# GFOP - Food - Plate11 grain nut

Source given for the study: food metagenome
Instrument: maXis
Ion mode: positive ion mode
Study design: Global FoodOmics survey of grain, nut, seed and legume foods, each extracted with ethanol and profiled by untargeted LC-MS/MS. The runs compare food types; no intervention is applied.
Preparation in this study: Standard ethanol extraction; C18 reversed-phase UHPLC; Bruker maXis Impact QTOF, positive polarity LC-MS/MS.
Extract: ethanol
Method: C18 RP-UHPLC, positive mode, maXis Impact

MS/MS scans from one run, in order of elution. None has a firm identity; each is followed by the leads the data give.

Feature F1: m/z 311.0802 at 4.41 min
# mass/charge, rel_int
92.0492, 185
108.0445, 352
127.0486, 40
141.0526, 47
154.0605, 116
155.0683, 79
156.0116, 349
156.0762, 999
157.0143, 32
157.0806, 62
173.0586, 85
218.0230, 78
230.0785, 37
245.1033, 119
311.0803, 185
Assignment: Likely Sulfadimethoxine, COc1cc(NS(=O)(=O)c2ccc(N)cc2)nc(OC)n1 (C12H14N4O4S, [M+H]+). Likely class: Benzene and substituted derivatives.
Chance of each structure for C12H14N4O4S [M+H]+: Sulfadimethoxine, COc1cc(NS(=O)(=O)c2ccc(N)cc2)nc(OC)n1 (0.79); sulphamoprine, COc1cc(OC)nc(NS(=O)(=O)c2ccc(N)cc2)n1 (0.09); Sulfadoxine, COc1ncnc(NS(=O)(=O)c2ccc(N)cc2)c1OC (0.05); other (0.07)
Fragment ions: 92.0492 C6H6N+ from *c1ccc(N)cc1; 108.0445 C6H6NO+; 154.0605 C6H8N3O2+ from *Nc1cc(OC)nc(OC)n1; 156.0116 C6H6NO2S+ from *S(=O)(=O)c1ccc(N)cc1; 156.0762 C6H10N3O2+ from *Nc1cc(OC)nc(OC)n1; 218.0230 C6H8N3O4S+ from *S(=O)(=O)Nc1cc(OC)nc(OC)n1; 245.1033 C12H13N4O2+ (H2O2S lost); 311.0803 C12H15N4O4S+ (precursor)

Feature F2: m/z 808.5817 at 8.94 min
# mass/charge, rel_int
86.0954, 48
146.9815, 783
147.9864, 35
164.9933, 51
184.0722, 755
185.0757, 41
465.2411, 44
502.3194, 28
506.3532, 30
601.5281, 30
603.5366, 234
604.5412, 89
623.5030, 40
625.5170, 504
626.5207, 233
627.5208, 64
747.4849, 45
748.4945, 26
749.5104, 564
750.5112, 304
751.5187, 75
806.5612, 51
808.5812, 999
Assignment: Tentative composition C44H84NNaO8P+. Likely class: Glycerophospholipids. This scan alone may not settle the call.
Fragment ions: 146.9815 C2H5NaO4P+; 164.9933 C2H7NaO5P+; 184.0722 C9H12O4+•; 603.5366 C39H71O4+; 749.5104 C41H75NaO8P+ (C3H9N lost); 808.5812 C44H84NNaO8P+ (precursor)

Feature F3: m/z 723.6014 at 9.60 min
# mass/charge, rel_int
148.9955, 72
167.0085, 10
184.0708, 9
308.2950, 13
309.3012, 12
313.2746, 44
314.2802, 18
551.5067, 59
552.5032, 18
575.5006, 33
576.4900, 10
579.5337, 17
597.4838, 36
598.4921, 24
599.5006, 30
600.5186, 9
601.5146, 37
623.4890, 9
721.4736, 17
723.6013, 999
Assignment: Tentative composition C44H80N2NaO4+. This ion alone may not settle the call.
Fragment ions: 148.9955 C4H2N2NaO3+; 308.2950 C20H38NO+; 313.2746 C19H37O3+; 552.5032 C37H64N2O+•; 575.5006 C35H68NaO4+; 576.4900 C38H65NaO2+•; 597.4838 C37H66NaO4+; 598.4921 C37H67NaO4+•; 599.5006 C37H68NaO4+; 601.5146 C37H70NaO4+; 623.4890 C38H66NNaO4+•; 723.6013 C44H80N2NaO4+ (precursor)

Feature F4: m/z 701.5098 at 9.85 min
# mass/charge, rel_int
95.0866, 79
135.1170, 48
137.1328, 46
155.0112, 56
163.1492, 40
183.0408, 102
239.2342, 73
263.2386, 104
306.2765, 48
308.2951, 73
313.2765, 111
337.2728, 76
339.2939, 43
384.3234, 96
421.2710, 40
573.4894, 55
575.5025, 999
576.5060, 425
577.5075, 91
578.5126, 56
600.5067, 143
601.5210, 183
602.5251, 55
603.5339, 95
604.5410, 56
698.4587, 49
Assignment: Tentatively CCCCCC=CCC=CCCCCCCCC(=O)OCC(COP(=O)(O)OCC)OC(=O)CCCCCCCCCCCCCCC or a related isomer (C39H73O8P, [M+H]+). Likely class: Glycerophospholipids.
Chance of each structure for C39H73O8P [M+H]+: 1-palmitoyl-2-linoleoyl-glycero-3-phosphoethanol, CCCCCC=CCC=CCCCCCCCC(=O)OC(COC(=O)CCCCCCCCCCCCCCC)COP(=O)(O)OCC (0.30); CCCCCC=CCC=CCCCCCCCC(=O)OCC(COP(=O)(O)OCC)OC(=O)CCCCCCCCCCCCCCC (0.14); CCCCCC=CCC=CCCCCCCCCCC(=O)OC(COC(=O)CCCCCCCCCCCCC)COP(=O)(O)OCC (0.04); CCCCCCCC=CCCCCCCCC(=O)OCC(COP(=O)(O)OCC)OC(=O)CCCCCCCC=CCCCCCCC (0.03); other (0.49)
Fragment ions: 135.1170 C10H15+; 137.1328 C10H17+; 155.0112 C3H8O5P+; 163.1492 C12H19+; 183.0408 C5H12O5P+; 337.2728 C21H37O3+; 421.2710 C21H42O6P+; 573.4894 C37H65O4+; 575.5025 C37H67O4+; 601.5210 C39H69O4+ (H5O4P lost); 603.5339 C39H71O4+ (H3PO4 lost)

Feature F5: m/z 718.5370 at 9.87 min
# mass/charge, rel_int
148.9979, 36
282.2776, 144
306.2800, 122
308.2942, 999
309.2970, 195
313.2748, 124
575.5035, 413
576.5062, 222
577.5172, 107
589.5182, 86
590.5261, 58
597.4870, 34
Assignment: Probably PE 34:1, C39H76NO8P, as [M+H]+.
Fragment ions: 306.2800 C20H36NO+; 308.2942 C20H38NO+; 313.2748 C19H37O3+; 575.5035 C37H67O4+; 577.5172 C37H69O4+; 589.5182 C38H69O4+; 590.5261 C34H73NO4P+

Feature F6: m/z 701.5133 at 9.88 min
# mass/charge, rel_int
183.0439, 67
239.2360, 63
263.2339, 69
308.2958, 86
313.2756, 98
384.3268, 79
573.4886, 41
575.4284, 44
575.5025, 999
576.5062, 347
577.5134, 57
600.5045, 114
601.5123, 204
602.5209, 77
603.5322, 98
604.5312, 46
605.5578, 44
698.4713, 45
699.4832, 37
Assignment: Tentatively 1-palmitoyl-2-linoleoyl-glycero-3-phosphoethanol, CCCCCC=CCC=CCCCCCCCC(=O)OC(COC(=O)CCCCCCCCCCCCCCC)COP(=O)(O)OCC or a related isomer (C39H73O8P, [M+H]+). Likely class: Glycerophospholipids. This scan alone may not settle the call.
Chance of each structure for C39H73O8P [M+H]+: 1-palmitoyl-2-linoleoyl-glycero-3-phosphoethanol, CCCCCC=CCC=CCCCCCCCC(=O)OC(COC(=O)CCCCCCCCCCCCCCC)COP(=O)(O)OCC (0.55); CCCCCC=CCC=CCCCCCCCC(=O)OCC(COP(=O)(O)OCC)OC(=O)CCCCCCCCCCCCCCC (0.09); CCCCCC=CCC=CCCCCCCCC(=O)OC(COC(=O)C(C)CCCCCCCCCCCCC)COP(=O)(O)OCC (0.03); other (0.33)
Fragment ions: 183.0439 C12H7O2+; 239.2360 C16H31O+; 573.4886 C37H65O4+; 575.5025 C37H67O4+; 603.5322 C39H71O4+ (H3PO4 lost)

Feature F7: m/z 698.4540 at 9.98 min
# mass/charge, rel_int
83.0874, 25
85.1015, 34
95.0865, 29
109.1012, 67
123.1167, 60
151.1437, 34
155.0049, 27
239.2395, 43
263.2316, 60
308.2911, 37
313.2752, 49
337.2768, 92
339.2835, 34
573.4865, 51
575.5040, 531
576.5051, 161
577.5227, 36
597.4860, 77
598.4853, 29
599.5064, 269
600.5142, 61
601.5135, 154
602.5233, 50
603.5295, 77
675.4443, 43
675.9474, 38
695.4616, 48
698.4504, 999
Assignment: By mass alone: 123.1167 C9H15+, 109.1012 C8H13+, 85.1015 C6H13+.

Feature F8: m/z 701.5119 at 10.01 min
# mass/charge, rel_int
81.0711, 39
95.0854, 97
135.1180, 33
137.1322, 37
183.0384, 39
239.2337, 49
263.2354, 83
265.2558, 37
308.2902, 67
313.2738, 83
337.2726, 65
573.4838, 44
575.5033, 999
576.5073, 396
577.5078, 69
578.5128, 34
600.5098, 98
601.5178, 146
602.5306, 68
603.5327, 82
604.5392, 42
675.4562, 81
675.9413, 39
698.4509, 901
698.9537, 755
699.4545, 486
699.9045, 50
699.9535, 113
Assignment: C39H74O8P+; most likely C39H73O8P as [M+H]+. No structure assigned. Much of the strong signal is not assigned to this ion.

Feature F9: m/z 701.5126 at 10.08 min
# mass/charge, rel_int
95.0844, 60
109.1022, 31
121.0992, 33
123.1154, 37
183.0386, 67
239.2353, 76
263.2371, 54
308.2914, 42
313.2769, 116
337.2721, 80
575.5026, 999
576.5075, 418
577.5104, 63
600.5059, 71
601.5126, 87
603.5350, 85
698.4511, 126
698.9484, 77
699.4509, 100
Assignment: Tentatively 1-palmitoyl-2-linoleoyl-glycero-3-phosphoethanol, CCCCCC=CCC=CCCCCCCCC(=O)OC(COC(=O)CCCCCCCCCCCCCCC)COP(=O)(O)OCC or a related isomer (C39H73O8P, [M+H]+). Likely class: Glycerophospholipids. This scan alone may not settle the call.
Chance of each structure for C39H73O8P [M+H]+: 1-palmitoyl-2-linoleoyl-glycero-3-phosphoethanol, CCCCCC=CCC=CCCCCCCCC(=O)OC(COC(=O)CCCCCCCCCCCCCCC)COP(=O)(O)OCC (0.52); CCCCCC=CCC=CCCCCCCCC(=O)OCC(COP(=O)(O)OCC)OC(=O)CCCCCCCCCCCCCCC (0.12); CCCCCC=CCC=CCCCCCCCC(=O)OC(COC(=O)C(C)CCCCCCCCCCCCC)COP(=O)(O)OCC (0.03); other (0.33)
Fragment ions: 263.2371 C18H31O+; 575.5026 C37H67O4+; 603.5350 C39H71O4+ (H3PO4 lost)

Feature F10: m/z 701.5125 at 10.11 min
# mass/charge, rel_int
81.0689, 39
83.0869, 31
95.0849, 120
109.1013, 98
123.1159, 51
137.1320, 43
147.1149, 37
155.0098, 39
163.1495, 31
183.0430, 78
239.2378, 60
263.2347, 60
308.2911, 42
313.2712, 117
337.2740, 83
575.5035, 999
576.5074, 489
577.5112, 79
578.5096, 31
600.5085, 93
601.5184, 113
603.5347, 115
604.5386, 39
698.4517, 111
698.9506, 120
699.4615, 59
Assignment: C39H74O8P+; most likely C39H73O8P as [M+H]+. No structure assigned. Likely class: Glycerophospholipids.
Chance of each structure for C39H73O8P [M+H]+: 1-palmitoyl-2-linoleoyl-glycero-3-phosphoethanol, CCCCCC=CCC=CCCCCCCCC(=O)OC(COC(=O)CCCCCCCCCCCCCCC)COP(=O)(O)OCC (0.30); CCCCCC=CCC=CCCCCCCCC(=O)OCC(COP(=O)(O)OCC)OC(=O)CCCCCCCCCCCCCCC (0.13); CCCCCC=CCC=CCCCCCCCC(=O)OC(COC(=O)C(C)CCCCCCCCCCCCC)COP(=O)(O)OCC (0.03); other (0.54)
Fragment ions: 95.0849 C7H11+; 109.1013 C8H13+; 137.1320 C10H17+; 239.2378 C16H31O+; 337.2740 C21H37O3+; 575.5035 C37H67O4+; 601.5184 C39H69O4+ (H5O4P lost); 603.5347 C39H71O4+ (H3PO4 lost)

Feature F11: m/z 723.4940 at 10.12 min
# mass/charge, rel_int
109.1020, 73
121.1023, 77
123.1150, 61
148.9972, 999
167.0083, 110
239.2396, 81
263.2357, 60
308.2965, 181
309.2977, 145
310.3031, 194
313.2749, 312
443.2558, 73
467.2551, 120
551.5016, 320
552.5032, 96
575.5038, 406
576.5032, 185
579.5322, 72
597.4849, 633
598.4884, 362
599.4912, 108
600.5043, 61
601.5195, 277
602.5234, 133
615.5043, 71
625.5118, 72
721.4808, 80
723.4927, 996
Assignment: Tentatively CCCCCC=CCC=CCCCCCCCC(=O)OCC(COP(=O)(O)OCC)OC(=O)CCCCCCCCCCCCCCC or a related isomer (C39H73O8P, [M+Na]+). Likely class: Glycerophospholipids.
Chance of each structure for C39H73O8P [M+Na]+: 1-palmitoyl-2-linoleoyl-glycero-3-phosphoethanol, CCCCCC=CCC=CCCCCCCCC(=O)OC(COC(=O)CCCCCCCCCCCCCCC)COP(=O)(O)OCC (0.30); CCCCCC=CCC=CCCCCCCCC(=O)OCC(COP(=O)(O)OCC)OC(=O)CCCCCCCCCCCCCCC (0.20); CCCCCC=CCC=CCCCCCCCC(=O)OC(COC(=O)C(C)CCCCCCCCCCCCC)COP(=O)(O)OCC (0.04); other (0.46)
Fragment ions: 109.1020 C8H13+; 148.9972 C2H7NaO4P+; 167.0083 C2H9NaO5P+; 263.2357 C16H32NaO+; 313.2749 C19H37O3+; 443.2558 C23H40O6P+; 467.2551 C23H41NaO6P+; 601.5195 C37H70NaO4+; 723.4927 C39H73NaO8P+ (precursor)

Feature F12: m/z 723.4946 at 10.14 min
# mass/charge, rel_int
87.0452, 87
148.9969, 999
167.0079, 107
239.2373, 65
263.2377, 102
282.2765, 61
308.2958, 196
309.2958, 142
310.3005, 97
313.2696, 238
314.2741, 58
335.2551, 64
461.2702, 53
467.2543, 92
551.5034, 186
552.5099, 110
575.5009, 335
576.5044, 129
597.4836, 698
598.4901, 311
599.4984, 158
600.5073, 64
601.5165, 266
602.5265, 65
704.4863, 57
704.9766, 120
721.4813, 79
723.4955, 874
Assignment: Tentatively CCCCCC=CCC=CCCCCCCCC(=O)OCC(COP(=O)(O)OCC)OC(=O)CCCCCCCCCCCCCCC or a related isomer (C39H73O8P, [M+Na]+). Likely class: Glycerophospholipids.
Chance of each structure for C39H73O8P [M+Na]+: 1-palmitoyl-2-linoleoyl-glycero-3-phosphoethanol, CCCCCC=CCC=CCCCCCCCC(=O)OC(COC(=O)CCCCCCCCCCCCCCC)COP(=O)(O)OCC (0.30); CCCCCC=CCC=CCCCCCCCC(=O)OCC(COP(=O)(O)OCC)OC(=O)CCCCCCCCCCCCCCC (0.20); CCCCCC=CCC=CCCCCCCCC(=O)OC(COC(=O)C(C)CCCCCCCCCCCCC)COP(=O)(O)OCC (0.04); other (0.46)
Fragment ions: 148.9969 C2H7NaO4P+; 167.0079 C2H9NaO5P+; 239.2373 C16H31O+; 263.2377 C18H31O+; 335.2551 C19H36NaO3+; 467.2543 C23H41NaO6P+; 575.5009 C35H68NaO4+; 601.5165 C37H70NaO4+; 723.4955 C39H73NaO8P+ (precursor)

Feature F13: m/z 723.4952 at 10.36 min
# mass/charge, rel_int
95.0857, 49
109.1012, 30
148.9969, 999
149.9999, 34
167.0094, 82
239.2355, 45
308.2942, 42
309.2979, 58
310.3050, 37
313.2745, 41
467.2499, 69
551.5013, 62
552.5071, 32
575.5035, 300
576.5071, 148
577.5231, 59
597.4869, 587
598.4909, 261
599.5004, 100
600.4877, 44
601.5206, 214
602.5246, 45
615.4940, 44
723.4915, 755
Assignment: Tentatively CCCCCC=CCC=CCCCCCCCC(=O)OCC(COP(=O)(O)OCC)OC(=O)CCCCCCCCCCCCCCC or a related isomer (C39H73O8P, [M+Na]+). Likely class: Glycerophospholipids.
Chance of each structure for C39H73O8P [M+Na]+: 1-palmitoyl-2-linoleoyl-glycero-3-phosphoethanol, CCCCCC=CCC=CCCCCCCCC(=O)OC(COC(=O)CCCCCCCCCCCCCCC)COP(=O)(O)OCC (0.30); CCCCCC=CCC=CCCCCCCCC(=O)OCC(COP(=O)(O)OCC)OC(=O)CCCCCCCCCCCCCCC (0.20); CCCCCC=CCC=CCCCCCCCC(=O)OC(COC(=O)C(C)CCCCCCCCCCCCC)COP(=O)(O)OCC (0.04); other (0.46)
Fragment ions: 95.0857 C7H11+; 148.9969 C2H7NaO4P+; 313.2745 C19H37O3+; 599.5004 C37H68NaO4+; 615.4940 C37H68NaO5+; 723.4915 C39H73NaO8P+ (precursor)

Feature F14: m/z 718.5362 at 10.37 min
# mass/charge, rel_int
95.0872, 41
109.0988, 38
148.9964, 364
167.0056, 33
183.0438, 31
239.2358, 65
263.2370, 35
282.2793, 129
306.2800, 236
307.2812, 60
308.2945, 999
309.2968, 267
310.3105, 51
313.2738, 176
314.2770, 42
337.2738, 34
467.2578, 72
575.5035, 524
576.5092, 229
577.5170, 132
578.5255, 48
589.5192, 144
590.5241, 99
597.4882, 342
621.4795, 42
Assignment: C39H77NO8P+; most likely C39H76NO8P as [M+H]+. No structure assigned. Likely class: Glycerophospholipids. This scan alone may not settle the call.
Fragment ions: 282.2793 C18H36NO+; 306.2800 C20H36NO+; 308.2945 C20H38NO+; 310.3105 C20H40NO+; 313.2738 C19H37O3+; 575.5035 C37H67O4+; 577.5170 C37H69O4+; 578.5255 C33H73NO4P+; 589.5192 C38H69O4+

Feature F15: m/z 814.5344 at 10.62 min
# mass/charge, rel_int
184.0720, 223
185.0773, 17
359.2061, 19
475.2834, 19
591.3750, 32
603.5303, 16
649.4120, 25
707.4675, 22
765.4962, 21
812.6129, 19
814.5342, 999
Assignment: Ion formula C45H78NNaO8P+; adduct and structure open. This ion alone may not settle the call.

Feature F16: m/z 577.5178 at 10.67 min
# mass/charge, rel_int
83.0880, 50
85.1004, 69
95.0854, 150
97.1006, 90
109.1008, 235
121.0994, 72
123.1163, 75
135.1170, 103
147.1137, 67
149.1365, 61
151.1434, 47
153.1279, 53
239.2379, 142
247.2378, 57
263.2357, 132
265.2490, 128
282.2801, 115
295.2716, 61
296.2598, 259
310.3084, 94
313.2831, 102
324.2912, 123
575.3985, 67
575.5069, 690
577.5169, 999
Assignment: By mass alone: 153.1279 C10H17O+, 135.1170 C10H15+, 123.1163 C9H15+, 109.1008 C8H13+, 97.1006 C7H13+, 95.0854 C7H11+.

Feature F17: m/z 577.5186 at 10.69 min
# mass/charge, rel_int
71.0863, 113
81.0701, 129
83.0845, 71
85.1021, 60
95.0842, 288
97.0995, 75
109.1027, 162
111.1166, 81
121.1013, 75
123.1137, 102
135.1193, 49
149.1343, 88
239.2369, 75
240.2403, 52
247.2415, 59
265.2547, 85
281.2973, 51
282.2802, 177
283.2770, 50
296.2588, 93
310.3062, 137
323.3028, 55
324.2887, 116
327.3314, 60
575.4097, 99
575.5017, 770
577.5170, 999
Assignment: By mass alone: 121.1013 C9H13+, 111.1166 C8H15+, 81.0701 C6H9+, 71.0863 C5H11+.

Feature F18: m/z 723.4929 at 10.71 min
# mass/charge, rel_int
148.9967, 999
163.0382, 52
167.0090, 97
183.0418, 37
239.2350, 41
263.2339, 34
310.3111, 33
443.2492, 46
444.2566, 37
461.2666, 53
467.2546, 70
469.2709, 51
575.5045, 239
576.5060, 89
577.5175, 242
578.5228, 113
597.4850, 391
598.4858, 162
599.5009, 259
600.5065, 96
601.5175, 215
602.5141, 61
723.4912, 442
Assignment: Tentative composition C39H73NaO8P+. This ion alone may not settle the call.
Fragment ions: 148.9967 C2H7NaO4P+; 163.0382 C9H7O3+; 167.0090 C2H9NaO5P+; 461.2666 C23H42O7P+; 467.2546 C23H41NaO6P+; 575.5045 C37H67O4+; 599.5009 C37H68NaO4+; 601.5175 C37H70NaO4+; 723.4912 C39H73NaO8P+ (precursor)

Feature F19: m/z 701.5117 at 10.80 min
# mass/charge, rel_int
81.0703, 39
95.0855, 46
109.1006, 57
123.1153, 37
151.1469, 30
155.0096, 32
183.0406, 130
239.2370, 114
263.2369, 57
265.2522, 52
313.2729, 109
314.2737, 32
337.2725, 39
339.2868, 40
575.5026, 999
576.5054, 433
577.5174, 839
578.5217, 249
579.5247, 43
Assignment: C39H74O8P+; most likely C39H73O8P as [M+H]+. No structure assigned. Likely class: Glycerophospholipids.
Chance of each structure for C39H73O8P [M+H]+: 1-palmitoyl-2-linoleoyl-glycero-3-phosphoethanol, CCCCCC=CCC=CCCCCCCCC(=O)OC(COC(=O)CCCCCCCCCCCCCCC)COP(=O)(O)OCC (0.30); CCCCCC=CCC=CCCCCCCCC(=O)OCC(COP(=O)(O)OCC)OC(=O)CCCCCCCCCCCCCCC (0.13); CCCCCC=CCC=CCCCCCCCC(=O)OC(COC(=O)C(C)CCCCCCCCCCCCC)COP(=O)(O)OCC (0.03); other (0.54)
Fragment ions: 95.0855 C7H11+; 109.1006 C8H13+; 239.2370 C16H31O+; 263.2369 C18H31O+; 265.2522 C18H33O+; 313.2729 C19H37O3+; 575.5026 C37H67O4+; 577.5174 C37H69O4+
